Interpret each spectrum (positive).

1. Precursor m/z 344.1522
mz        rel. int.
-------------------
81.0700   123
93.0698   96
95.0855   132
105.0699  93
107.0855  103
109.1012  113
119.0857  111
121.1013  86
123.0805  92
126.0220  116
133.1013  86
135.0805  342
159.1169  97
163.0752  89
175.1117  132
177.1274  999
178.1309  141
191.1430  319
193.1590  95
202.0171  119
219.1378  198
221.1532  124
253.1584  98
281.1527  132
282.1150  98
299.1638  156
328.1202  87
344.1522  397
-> Likely formula C16H25NO5S ([M+H]+, ion C16H26NO5S+). (p = 0.72). Observed at 188 s.
Peaks: 344.1522 C16H26NO5S+ (precursor); 328.1202 C15H22NO5S+ (CH4 lost); 282.1150 C14H20NO3S+ (C2H6O2 lost); 221.1532 C14H21O2+; 219.1378 C14H19O2+; 202.0171 C7H8NO4S+; 193.1590 C13H21O+; 191.1430 C13H19O+; 177.1274 C12H17O+; 175.1117 C12H15O+; 163.0752 C10H11O2+; 159.1169 C12H15+; 135.0805 C9H11O+; 133.1013 C10H13+; 126.0220 C2H8NO3S+; 123.0805 C8H11O+; 121.1013 C9H13+; 119.0857 C9H11+; 109.1012 C8H13+; 107.0855 C8H11+; 105.0699 C8H9+; 95.0855 C7H11+; 93.0698 C7H9+; 81.0700 C6H9+

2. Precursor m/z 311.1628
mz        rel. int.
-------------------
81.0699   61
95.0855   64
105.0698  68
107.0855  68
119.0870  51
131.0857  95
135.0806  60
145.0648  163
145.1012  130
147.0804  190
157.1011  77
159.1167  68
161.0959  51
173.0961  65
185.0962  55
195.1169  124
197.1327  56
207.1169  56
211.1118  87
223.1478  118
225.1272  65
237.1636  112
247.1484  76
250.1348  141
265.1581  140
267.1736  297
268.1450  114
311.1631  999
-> Tentative composition C20H23O3+. A better scan would help confirm this. (p = 0.73). Observed at 190 s.
Peaks: 311.1631 C20H23O3+ (precursor); 268.1450 C18H20O2+•; 267.1736 C19H23O+ (CO2 lost); 265.1581 C19H21O+ (CH2O2 lost); 250.1348 C18H18O+•; 247.1484 C19H19+ (CH2O2 + H2O lost); 237.1636 C18H21+ (C2H2O3 lost); 225.1272 C16H17O+ (C4H6O2 lost); 223.1478 C17H19+ (C3H4O3 lost); 211.1118 C15H15O+; 207.1169 C16H15+; 197.1327 C15H17+; 195.1169 C15H15+; 185.0962 C13H13O+; 173.0961 C12H13O+; 161.0959 C11H13O+; 159.1167 C12H15+; 157.1011 C12H13+; 147.0804 C10H11O+; 145.1012 C11H13+; 145.0648 C10H9O+; 135.0806 C9H11O+; 131.0857 C10H11+; 107.0855 C8H11+; 105.0698 C8H9+; 95.0855 C7H11+; 81.0699 C6H9+

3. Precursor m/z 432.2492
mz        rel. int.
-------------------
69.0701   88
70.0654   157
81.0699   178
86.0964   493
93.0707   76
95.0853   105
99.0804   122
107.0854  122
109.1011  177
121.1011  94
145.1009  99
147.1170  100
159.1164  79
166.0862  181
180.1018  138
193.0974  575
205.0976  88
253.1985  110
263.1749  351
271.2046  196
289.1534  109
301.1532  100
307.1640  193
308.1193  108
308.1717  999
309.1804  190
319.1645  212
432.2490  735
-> Tentative composition C23H34N3O5+. This ion alone may not settle the call. (p = 0.61). Observed at 188 s.
Peaks: 432.2490 C23H34N3O5+ (precursor); 319.1645 C17H23N2O4+; 309.1804 C16H25N2O4+; 308.1717 C16H24N2O4+•; 307.1640 C16H23N2O4+; 301.1532 C17H21N2O3+; 289.1534 C16H21N2O3+; 271.2046 C19H27O+; 263.1749 C15H23N2O2+; 205.0976 C11H13N2O2+; 193.0974 C10H13N2O2+; 180.1018 C10H14NO2+; 166.0862 C9H12NO2+; 159.1164 C12H15+; 147.1170 C11H15+; 145.1009 C11H13+; 121.1011 C9H13+; 109.1011 C8H13+; 107.0854 C8H11+; 99.0804 C6H11O+; 95.0853 C7H11+; 93.0707 C7H9+; 86.0964 C5H12N+; 81.0699 C6H9+; 70.0654 C4H8N+; 69.0701 C5H9+

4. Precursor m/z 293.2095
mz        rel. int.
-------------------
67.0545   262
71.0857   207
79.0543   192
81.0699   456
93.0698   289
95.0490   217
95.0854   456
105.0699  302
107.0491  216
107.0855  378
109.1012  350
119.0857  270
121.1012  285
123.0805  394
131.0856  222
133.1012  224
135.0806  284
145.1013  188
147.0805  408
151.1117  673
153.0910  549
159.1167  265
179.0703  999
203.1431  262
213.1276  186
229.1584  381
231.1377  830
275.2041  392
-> Likely formula C18H28O3 ([M+H]+, ion C18H29O3+). (p = 0.89). Observed at 186 s.
Peaks: 231.1377 C15H19O2+ (C3H10O lost); 229.1584 C16H21O+ (C2H8O2 lost); 213.1276 C15H17O+ (C3H12O2 lost); 203.1431 C14H19O+ (C4H10O2 lost); 179.0703 C10H11O3+; 159.1167 C12H15+; 153.0910 C9H13O2+; 151.1117 C10H15O+; 147.0805 C10H11O+; 145.1013 C11H13+; 135.0806 C9H11O+; 133.1012 C10H13+; 131.0856 C10H11+; 123.0805 C8H11O+; 121.1012 C9H13+; 119.0857 C9H11+; 109.1012 C8H13+; 107.0855 C8H11+; 107.0491 C7H7O+; 105.0699 C8H9+; 95.0854 C7H11+; 95.0490 C6H7O+; 93.0698 C7H9+; 81.0699 C6H9+; 79.0543 C6H7+; 71.0857 C5H11+; 67.0545 C5H7+

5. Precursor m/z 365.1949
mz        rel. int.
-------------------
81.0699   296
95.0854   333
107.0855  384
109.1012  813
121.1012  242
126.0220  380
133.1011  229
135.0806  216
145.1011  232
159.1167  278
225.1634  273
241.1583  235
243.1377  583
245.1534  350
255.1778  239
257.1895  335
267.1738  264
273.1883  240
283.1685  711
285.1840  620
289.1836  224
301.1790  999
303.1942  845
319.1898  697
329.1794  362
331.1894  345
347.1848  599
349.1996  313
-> Likely formula C20H28O6 ([M+H]+, ion C20H29O6+). (p = 0.84). Observed at 184 s.
Peaks: 347.1848 C20H27O5+ (H2O lost); 319.1898 C19H27O4+ (CH2O2 lost); 303.1942 C19H27O3+ (CH2O3 lost); 301.1790 C19H25O3+ (CH2O2 + H2O lost); 285.1840 C19H25O2+ (CH4O4 lost); 283.1685 C19H23O2+ (CH6O4 lost); 267.1738 C19H23O+ (CH6O5 lost); 257.1895 C18H25O+; 245.1534 C16H21O2+; 243.1377 C16H19O2+; 241.1583 C17H21O+; 225.1634 C17H21+; 159.1167 C12H15+; 145.1011 C11H13+; 135.0806 C9H11O+; 133.1011 C10H13+; 121.1012 C9H13+; 109.1012 C8H13+; 107.0855 C8H11+; 95.0854 C7H11+; 81.0699 C6H9+

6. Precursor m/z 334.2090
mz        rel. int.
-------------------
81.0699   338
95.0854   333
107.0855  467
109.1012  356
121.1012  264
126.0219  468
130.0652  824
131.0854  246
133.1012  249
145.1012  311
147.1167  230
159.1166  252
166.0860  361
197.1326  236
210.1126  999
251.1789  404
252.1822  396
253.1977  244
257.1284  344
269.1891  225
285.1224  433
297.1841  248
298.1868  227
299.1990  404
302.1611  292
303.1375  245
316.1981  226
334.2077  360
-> The ion is C20H29O4+. What was isolated is the M+1 isotope of that ion. Observed at 190 s.

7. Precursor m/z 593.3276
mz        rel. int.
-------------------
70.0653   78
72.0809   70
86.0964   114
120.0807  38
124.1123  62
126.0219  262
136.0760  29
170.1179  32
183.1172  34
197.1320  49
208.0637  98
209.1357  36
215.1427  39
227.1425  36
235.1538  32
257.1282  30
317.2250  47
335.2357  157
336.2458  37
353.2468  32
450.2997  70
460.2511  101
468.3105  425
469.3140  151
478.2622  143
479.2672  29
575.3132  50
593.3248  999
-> By mass alone: 124.1123 C8H14N+, 120.0807 C8H10N+, 86.0964 C5H12N+, 72.0809 C4H10N+, 70.0653 C4H8N+. Observed at 187 s.

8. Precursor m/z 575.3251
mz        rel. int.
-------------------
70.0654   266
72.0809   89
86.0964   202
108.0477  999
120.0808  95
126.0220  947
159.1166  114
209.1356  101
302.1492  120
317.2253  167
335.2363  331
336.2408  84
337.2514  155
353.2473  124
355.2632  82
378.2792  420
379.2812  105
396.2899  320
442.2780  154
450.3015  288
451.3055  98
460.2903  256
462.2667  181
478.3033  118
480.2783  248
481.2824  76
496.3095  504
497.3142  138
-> By mass alone: 159.1166 C12H15+, 120.0808 C8H10N+, 86.0964 C5H12N+, 72.0809 C4H10N+, 70.0654 C4H8N+. Observed at 193 s.

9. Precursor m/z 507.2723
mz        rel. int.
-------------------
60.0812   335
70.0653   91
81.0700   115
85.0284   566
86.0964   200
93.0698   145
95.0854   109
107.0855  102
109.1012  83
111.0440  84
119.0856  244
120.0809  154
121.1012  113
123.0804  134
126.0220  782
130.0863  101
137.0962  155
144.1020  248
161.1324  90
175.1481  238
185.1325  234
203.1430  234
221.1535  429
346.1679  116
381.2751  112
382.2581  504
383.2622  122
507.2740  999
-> Likely formula C23H42N2O8S ([M+H]+, ion C23H43N2O8S+). (p = 0.78). Observed at 190 s.
Peaks: 507.2740 C23H43N2O8S+ (precursor); 382.2581 C21H36NO5+; 381.2751 C21H37N2O4+; 346.1679 C16H28NO5S+; 221.1535 C14H21O2+; 203.1430 C14H19O+; 185.1325 C14H17+; 175.1481 C13H19+; 161.1324 C12H17+; 144.1020 C7H14NO2+; 137.0962 C9H13O+; 130.0863 C6H12NO2+; 126.0220 C2H8NO3S+; 123.0804 C8H11O+; 121.1012 C9H13+; 120.0809 C8H10N+; 119.0856 C9H11+; 111.0440 C6H7O2+; 109.1012 C8H13+; 107.0855 C8H11+; 95.0854 C7H11+; 93.0698 C7H9+; 86.0964 C5H12N+; 85.0284 C4H5O2+; 81.0700 C6H9+; 70.0653 C4H8N+; 60.0812 C3H10N+
Candidates for C23H42N2O8S [M+H]+, with the chance of each: C[N+](C)(C)CC(CC(=O)[O-])OC(=O)CCCCCCCC=CCCCC(=O)NCCS(=O)(=O)O (in silico) 0.11; other 0.89

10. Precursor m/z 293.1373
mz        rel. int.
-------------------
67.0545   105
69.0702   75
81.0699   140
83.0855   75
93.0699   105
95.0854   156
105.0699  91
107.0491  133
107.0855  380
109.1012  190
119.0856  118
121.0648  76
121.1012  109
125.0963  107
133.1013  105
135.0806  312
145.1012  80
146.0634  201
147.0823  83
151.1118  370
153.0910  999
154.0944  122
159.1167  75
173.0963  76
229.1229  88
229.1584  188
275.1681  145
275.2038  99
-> Likely formula C16H20O5 ([M+H]+, ion C16H21O5+). (p = 0.72). Observed at 189 s.
Peaks: 229.1229 C15H17O2+ (CH2O2 + H2O lost); 173.0963 C12H13O+; 159.1167 C12H15+; 153.0910 C9H13O2+; 151.1118 C10H15O+; 145.1012 C11H13+; 135.0806 C9H11O+; 133.1013 C10H13+; 125.0963 C8H13O+; 121.1012 C9H13+; 121.0648 C8H9O+; 119.0856 C9H11+; 109.1012 C8H13+; 107.0855 C8H11+; 107.0491 C7H7O+; 105.0699 C8H9+; 95.0854 C7H11+; 93.0699 C7H9+; 83.0855 C6H11+; 81.0699 C6H9+; 69.0702 C5H9+; 67.0545 C5H7+

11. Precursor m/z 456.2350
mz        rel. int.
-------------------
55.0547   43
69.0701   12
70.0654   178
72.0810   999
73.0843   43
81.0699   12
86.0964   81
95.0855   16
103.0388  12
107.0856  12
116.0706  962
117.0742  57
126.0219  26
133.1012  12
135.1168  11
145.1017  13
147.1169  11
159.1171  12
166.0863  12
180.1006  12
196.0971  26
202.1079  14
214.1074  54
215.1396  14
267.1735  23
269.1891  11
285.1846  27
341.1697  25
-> By mass alone: 116.0706 C5H10NO2+, 86.0964 C5H12N+, 72.0810 C4H10N+, 70.0654 C4H8N+. Candidate ion formulas, none certain: C19H39NO9P+ (89% of fragment height). Observed at 181 s.

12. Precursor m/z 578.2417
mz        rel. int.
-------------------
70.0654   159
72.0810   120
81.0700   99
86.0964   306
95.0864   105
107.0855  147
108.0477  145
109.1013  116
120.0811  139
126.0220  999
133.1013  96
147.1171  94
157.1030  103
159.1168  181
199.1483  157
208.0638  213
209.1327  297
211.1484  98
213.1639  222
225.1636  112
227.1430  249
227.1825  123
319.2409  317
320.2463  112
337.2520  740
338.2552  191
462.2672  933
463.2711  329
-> [M+H-H2O]+ of C26H45NO10S2; a weak lead is 3-Sulfocholyltaurine, CC(CCC(=O)NCCS(=O)(=O)O)C1CCC2C3C(O)CC4CC(OS(=O)(=O)O)CCC4(C)C3CC(O)C12C or something close to it. Class: Steroids and steroid derivatives. (p = 0.52). Observed at 192 s.
Peaks: 337.2520 C24H33O+; 319.2409 C24H31+; 227.1825 C14H27S+; 227.1430 C16H19O+; 225.1636 C17H21+; 213.1639 C16H21+; 211.1484 C16H19+; 209.1327 C16H17+; 208.0638 C7H14NO4S+; 199.1483 C15H19+; 159.1168 C12H15+; 147.1171 C11H15+; 133.1013 C10H13+; 126.0220 C2H8NO3S+; 120.0811 C8H10N+; 109.1013 C8H13+; 108.0477 C3H10NOS+; 107.0855 C8H11+; 95.0864 C7H11+; 86.0964 C5H12N+; 81.0700 C6H9+; 72.0810 C4H10N+; 70.0654 C4H8N+
Candidates, with the chance of each: 3-Sulfocholyltaurine, CC(CCC(=O)NCCS(=O)(=O)O)C1CCC2C3C(O)CC4CC(OS(=O)(=O)O)CCC4(C)C3CC(O)C12C as [M+H-H2O]+ 0.20; CC(CCC(=O)NCCS(=O)(=O)O)C1CCC2C3C(OS(=O)(=O)O)CC4CC(O)CCC4(C)C3CC(O)C12C as [M+H-H2O]+ 0.07; CC(CCC(=O)NCCS(=O)(=O)O)C1CCC2C3C(O)C=C4CC(OS(=O)(=O)O)CCC4(C)C3CCC12C as [M+H]+ 0.06; other 0.67

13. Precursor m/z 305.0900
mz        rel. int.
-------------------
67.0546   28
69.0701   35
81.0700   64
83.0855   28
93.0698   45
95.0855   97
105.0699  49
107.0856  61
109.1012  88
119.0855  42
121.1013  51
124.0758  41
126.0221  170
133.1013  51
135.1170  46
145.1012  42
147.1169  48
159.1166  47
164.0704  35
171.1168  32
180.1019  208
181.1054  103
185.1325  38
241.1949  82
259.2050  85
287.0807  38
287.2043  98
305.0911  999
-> Neutral losses: H2O to 287.0807, C2H8NO4P to 164.0704. By mass alone: 121.1013 C9H13+, 119.0855 C9H11+, 109.1012 C8H13+, 107.0856 C8H11+, 105.0699 C8H9+, 95.0855 C7H11+, 93.0698 C7H9+, 83.0855 C6H11+, 81.0700 C6H9+, 69.0701 C5H9+, 67.0546 C5H7+. Observed at 192 s.

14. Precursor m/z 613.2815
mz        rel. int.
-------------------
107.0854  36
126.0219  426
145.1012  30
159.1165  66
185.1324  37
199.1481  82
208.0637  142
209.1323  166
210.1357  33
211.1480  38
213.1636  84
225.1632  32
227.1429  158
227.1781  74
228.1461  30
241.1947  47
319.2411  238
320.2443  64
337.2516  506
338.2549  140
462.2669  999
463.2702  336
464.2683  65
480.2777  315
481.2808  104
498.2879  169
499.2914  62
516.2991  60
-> [M+NH4]+ of C26H45NO10S2; a weak lead is 3-Sulfocholyltaurine, CC(CCC(=O)NCCS(=O)(=O)O)C1CCC2C3C(O)CC4CC(OS(=O)(=O)O)CCC4(C)C3CC(O)C12C or something close to it. Class: Steroids and steroid derivatives. (p = 0.52). Observed at 183 s.
Peaks: 516.2991 C26H46NO7S+ (H3NO3S lost); 464.2683 C22H42NO7S+; 462.2669 C22H40NO9+; 241.1947 C18H25+; 227.1781 C17H23+; 227.1429 C16H19O+; 213.1636 C16H21+; 208.0637 C7H14NO4S+; 199.1481 C15H19+; 159.1165 C12H15+; 126.0219 C2H8NO3S+
Candidates for C26H45NO10S2 [M+NH4]+, with the chance of each: 3-Sulfocholyltaurine, CC(CCC(=O)NCCS(=O)(=O)O)C1CCC2C3C(O)CC4CC(OS(=O)(=O)O)CCC4(C)C3CC(O)C12C 0.28; CC(CCC(=O)NCCS(=O)(=O)O)C1CCC2C3C(OS(=O)(=O)O)CC4CC(O)CCC4(C)C3CC(O)C12C 0.14; CC(CCC(=O)NCCS(=O)(=O)O)C1CCC2C3C(O)CC4CC(O)CCC4(C)C3CC(OS(=O)(=O)O)C12C (in silico) 0.03; other 0.55

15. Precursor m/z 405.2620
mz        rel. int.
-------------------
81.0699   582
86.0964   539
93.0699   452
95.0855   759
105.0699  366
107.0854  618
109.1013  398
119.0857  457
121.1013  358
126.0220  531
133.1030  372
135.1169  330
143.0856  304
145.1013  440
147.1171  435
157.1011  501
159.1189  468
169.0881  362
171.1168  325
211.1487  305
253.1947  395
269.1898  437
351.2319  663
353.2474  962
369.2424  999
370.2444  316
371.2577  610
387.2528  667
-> Neutral losses: H2O to 387.2528, 2 H2O to 369.2424, 3 H2O to 351.2319. By mass alone: 171.1168 C13H15+, 157.1011 C12H13+, 147.1171 C11H15+, 145.1013 C11H13+, 143.0856 C11H11+, 135.1169 C10H15+, 121.1013 C9H13+, 119.0857 C9H11+, 109.1013 C8H13+, 107.0854 C8H11+, 105.0699 C8H9+, 95.0855 C7H11+, 93.0699 C7H9+, 86.0964 C5H12N+, 81.0699 C6H9+. Observed at 192 s.

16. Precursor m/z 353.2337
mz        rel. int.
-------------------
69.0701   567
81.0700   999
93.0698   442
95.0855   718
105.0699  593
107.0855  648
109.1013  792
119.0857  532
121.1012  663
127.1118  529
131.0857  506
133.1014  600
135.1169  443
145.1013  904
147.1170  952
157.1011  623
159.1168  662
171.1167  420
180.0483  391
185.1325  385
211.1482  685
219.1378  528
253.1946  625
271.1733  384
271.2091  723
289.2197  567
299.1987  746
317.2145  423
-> Likely formula C20H32O5 ([M+H]+, ion C20H33O5+). A better scan would help confirm this. (p = 0.77). Observed at 189 s.
Peaks: 299.1987 C20H27O2+ (3 H2O lost); 253.1946 C19H25+; 219.1378 C14H19O2+; 185.1325 C14H17+; 171.1167 C13H15+; 159.1168 C12H15+; 157.1011 C12H13+; 147.1170 C11H15+; 145.1013 C11H13+; 135.1169 C10H15+; 133.1014 C10H13+; 131.0857 C10H11+; 127.1118 C8H15O+; 121.1012 C9H13+; 119.0857 C9H11+; 109.1013 C8H13+; 107.0855 C8H11+; 105.0699 C8H9+; 95.0855 C7H11+; 93.0698 C7H9+; 81.0700 C6H9+; 69.0701 C5H9+

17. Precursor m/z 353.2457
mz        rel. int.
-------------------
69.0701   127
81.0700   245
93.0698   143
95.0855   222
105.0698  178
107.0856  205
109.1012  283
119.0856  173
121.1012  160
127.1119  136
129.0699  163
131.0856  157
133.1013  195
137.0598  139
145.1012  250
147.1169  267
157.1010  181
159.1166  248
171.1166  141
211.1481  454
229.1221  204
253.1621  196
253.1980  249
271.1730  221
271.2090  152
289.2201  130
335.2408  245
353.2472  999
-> Tentative composition C24H33O2+. (p = 0.76). Observed at 186 s.
Peaks: 353.2472 C24H33O2+ (precursor); 229.1221 C15H17O2+; 211.1481 C16H19+; 171.1166 C13H15+; 159.1166 C12H15+; 157.1010 C12H13+; 147.1169 C11H15+; 145.1012 C11H13+; 137.0598 C8H9O2+; 133.1013 C10H13+; 131.0856 C10H11+; 129.0699 C10H9+; 127.1119 C8H15O+; 121.1012 C9H13+; 119.0856 C9H11+; 109.1012 C8H13+; 107.0856 C8H11+; 105.0698 C8H9+; 95.0855 C7H11+; 93.0698 C7H9+; 81.0700 C6H9+; 69.0701 C5H9+

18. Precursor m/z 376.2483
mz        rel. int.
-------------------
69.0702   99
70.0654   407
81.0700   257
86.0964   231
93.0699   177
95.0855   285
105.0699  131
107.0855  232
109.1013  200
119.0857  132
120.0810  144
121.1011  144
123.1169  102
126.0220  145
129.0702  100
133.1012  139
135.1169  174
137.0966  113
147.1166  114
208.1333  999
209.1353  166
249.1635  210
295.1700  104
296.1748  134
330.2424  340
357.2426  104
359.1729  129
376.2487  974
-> Tentative composition C22H34NO4+. A better scan would help confirm this. (p = 0.74). Observed at 192 s.
Peaks: 376.2487 C22H34NO4+ (precursor); 330.2424 C21H32NO2+ (CH2O2 lost); 295.1700 C20H23O2+ (C2H11NO2 lost); 249.1635 C19H21+; 208.1333 C12H18NO2+; 147.1166 C11H15+; 137.0966 C9H13O+; 135.1169 C10H15+; 133.1012 C10H13+; 129.0702 C10H9+; 123.1169 C9H15+; 121.1011 C9H13+; 120.0810 C8H10N+; 119.0857 C9H11+; 109.1013 C8H13+; 107.0855 C8H11+; 105.0699 C8H9+; 95.0855 C7H11+; 93.0699 C7H9+; 86.0964 C5H12N+; 81.0700 C6H9+; 70.0654 C4H8N+; 69.0702 C5H9+

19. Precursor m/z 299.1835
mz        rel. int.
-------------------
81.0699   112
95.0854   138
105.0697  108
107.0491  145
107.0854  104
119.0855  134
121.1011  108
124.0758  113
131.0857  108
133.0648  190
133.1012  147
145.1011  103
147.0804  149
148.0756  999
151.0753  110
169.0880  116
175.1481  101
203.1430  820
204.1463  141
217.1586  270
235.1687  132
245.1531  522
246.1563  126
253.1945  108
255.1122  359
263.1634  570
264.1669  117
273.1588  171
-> Tentative composition C16H27O5+. This ion alone may not settle the call. (p = 0.63). Observed at 188 s.
Peaks: 263.1634 C16H23O3+ (2 H2O lost); 245.1531 C16H21O2+ (3 H2O lost); 235.1687 C15H23O2+ (CH2O2 + H2O lost); 217.1586 C15H21O+ (CH6O4 lost); 203.1430 C14H19O+ (C2H8O4 lost); 175.1481 C13H19+; 151.0753 C9H11O2+; 147.0804 C10H11O+; 145.1011 C11H13+; 133.1012 C10H13+; 133.0648 C9H9O+; 131.0857 C10H11+; 121.1011 C9H13+; 119.0855 C9H11+; 107.0854 C8H11+; 107.0491 C7H7O+; 105.0697 C8H9+; 95.0854 C7H11+; 81.0699 C6H9+

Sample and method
Organism: Mus musculus
Instrument: Q-Exactive
Preparation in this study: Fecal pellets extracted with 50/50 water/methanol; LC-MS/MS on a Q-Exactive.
Setting: In chamber
Dose: 4 weeks
Treatment: intermittent hypoxia (IHH)
Cage: 10
Material: feces
Genotype: LDLR knockout
Medium: high-fat diet
Extract: 50/50 water/methanol
Time: collection 9
Latitude and longitude as deposited: 32.84 N, 117.26 W
Title: Mouse Fecal Metabolites
